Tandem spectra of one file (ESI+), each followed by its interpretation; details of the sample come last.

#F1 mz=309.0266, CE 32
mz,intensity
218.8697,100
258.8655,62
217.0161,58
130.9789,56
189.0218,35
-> Reads as inorganic or metal-containing ion. The spectrum may be mixed. Eluted at 2.3 min.

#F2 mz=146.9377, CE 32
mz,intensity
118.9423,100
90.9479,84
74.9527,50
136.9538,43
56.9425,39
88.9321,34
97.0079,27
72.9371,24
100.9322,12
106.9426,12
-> Reads as inorganic or metal-containing ion. The spectrum may be mixed. Eluted at 2.3 min.

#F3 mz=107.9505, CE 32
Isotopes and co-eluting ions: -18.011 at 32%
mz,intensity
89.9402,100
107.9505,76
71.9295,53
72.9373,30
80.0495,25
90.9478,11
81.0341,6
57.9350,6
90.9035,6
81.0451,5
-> Reads as inorganic or metal-containing ion. Eluted at 2.3 min.

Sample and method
Species: Homo sapiens
Mass spectrometer: Thermo Q Exactive HF-X Orbitrap
Preparation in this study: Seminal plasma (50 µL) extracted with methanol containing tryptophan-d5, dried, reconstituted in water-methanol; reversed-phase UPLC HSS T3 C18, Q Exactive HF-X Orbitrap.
This injection: material: NIST SRM 1950 blood plasma; run type: standard; chromatography: Reversed phase; Acquity UPLC HSS T3 C18 (100 x 2.1mm, 1.8um)
Dataset: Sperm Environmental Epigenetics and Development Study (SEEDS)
